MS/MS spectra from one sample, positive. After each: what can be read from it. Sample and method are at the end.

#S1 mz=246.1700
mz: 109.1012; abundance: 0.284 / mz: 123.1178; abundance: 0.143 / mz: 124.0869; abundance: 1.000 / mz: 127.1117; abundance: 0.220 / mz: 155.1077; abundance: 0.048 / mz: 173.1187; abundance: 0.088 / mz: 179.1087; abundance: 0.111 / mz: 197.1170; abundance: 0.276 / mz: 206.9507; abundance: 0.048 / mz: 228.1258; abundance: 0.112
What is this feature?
The ion is C12H24NO4+. This scan alone may not settle the call. It comes off at 3.2 min.

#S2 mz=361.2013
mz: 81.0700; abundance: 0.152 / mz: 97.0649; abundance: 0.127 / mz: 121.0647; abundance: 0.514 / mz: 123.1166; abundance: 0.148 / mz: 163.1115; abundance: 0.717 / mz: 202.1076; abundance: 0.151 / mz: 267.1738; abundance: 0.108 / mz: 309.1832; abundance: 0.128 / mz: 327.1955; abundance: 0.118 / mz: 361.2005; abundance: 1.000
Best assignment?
[M+H]+ of C21H28O5; best candidate, uncertain: Cortisone, CC12CCC(=O)C=C1CCC1C2C(=O)CC2(C)C1CCC2(O)C(=O)CO. It comes off at 3.3 min.
Chance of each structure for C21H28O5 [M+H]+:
- 55% Cortisone, CC12CCC(=O)C=C1CCC1C2C(=O)CC2(C)C1CCC2(O)C(=O)CO
- 7% aldosterone hemiacetal, CC12CCC(=O)C=C1CCC1C2C2CC3(C(O)O2)C(C(=O)CO)CCC13
- 4% Cinerin ii, CC=CCC1=C(C)C(OC(=O)C2C(C=C(C)C(=O)OC)C2(C)C)CC1=O
- 3% CC12CCC(=O)C=C1CCC1C2C(=O)CC2(CO)C(C(=O)CO)CCC12 (in silico)
- 31% other
Peak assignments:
- m/z 81.0700 C6H9+
- m/z 97.0649 C6H9O+
- m/z 121.0647 C8H9O+
- m/z 123.1166 C9H15+
- m/z 163.1115 C11H15O+
- m/z 267.1738 C19H23O+ (C2H6O4 lost)
- m/z 361.2005 C21H29O5+ precursor

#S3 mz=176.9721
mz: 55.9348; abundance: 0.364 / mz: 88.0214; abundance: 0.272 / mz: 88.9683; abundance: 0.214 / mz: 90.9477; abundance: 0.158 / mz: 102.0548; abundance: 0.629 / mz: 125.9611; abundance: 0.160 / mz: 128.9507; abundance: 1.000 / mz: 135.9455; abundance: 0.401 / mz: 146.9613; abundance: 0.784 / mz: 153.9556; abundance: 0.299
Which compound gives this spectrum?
Reads as inorganic or metal-containing ion. It comes off at 3.3 min.

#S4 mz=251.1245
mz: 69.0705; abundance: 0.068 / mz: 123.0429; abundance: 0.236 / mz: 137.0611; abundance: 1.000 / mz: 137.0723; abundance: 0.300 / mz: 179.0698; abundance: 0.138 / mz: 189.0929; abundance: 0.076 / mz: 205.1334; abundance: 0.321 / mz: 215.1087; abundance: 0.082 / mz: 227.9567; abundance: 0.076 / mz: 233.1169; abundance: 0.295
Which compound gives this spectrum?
Low-mass fragments fit 69.0705 C5H9+. It comes off at 3.2 min.

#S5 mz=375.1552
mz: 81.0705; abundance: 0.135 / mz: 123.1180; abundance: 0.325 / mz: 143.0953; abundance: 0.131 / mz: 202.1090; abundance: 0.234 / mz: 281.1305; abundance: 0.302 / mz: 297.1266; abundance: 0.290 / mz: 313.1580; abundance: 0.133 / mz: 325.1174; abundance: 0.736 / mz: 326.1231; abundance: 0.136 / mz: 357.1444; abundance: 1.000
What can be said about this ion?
Precursor loses H2O to 357.1444. Low-mass fragments fit 81.0705 C6H9+. It comes off at 3.2 min.

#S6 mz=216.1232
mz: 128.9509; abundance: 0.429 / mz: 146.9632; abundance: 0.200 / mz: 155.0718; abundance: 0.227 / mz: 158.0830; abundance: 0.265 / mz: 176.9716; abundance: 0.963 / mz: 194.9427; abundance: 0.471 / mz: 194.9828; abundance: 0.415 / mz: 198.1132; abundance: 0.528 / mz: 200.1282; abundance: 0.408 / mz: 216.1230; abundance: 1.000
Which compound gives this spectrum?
Ion formula probably C10H18NO4+. This scan alone may not settle the call. It comes off at 3.2 min.

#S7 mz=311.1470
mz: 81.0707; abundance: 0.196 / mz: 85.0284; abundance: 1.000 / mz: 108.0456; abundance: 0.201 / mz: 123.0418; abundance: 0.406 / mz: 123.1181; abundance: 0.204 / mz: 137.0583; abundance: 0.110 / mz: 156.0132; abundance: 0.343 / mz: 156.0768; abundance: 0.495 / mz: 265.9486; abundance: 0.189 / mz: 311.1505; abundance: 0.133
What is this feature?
Low-mass fragments fit 85.0284 C4H5O2+, 81.0707 C6H9+. It comes off at 3.2 min.

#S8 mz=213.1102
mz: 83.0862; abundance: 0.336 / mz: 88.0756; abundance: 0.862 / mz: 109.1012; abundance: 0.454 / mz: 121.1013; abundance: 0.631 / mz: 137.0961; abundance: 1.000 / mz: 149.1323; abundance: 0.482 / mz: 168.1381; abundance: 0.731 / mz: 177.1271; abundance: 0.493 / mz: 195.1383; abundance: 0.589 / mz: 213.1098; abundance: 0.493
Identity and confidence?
Low-mass fragments fit 109.1012 C8H13+, 88.0756 C4H10NO+, 83.0862 C6H11+. It comes off at 3.2 min.

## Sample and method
Source: Homo sapiens
Acquired on: Q Exactive
Preparation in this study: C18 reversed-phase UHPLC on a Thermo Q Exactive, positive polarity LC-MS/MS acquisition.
Method: C18 RP-UHPLC, positive mode, Q Exactive
Material: blood plasma
Study: ONR HumanStudy
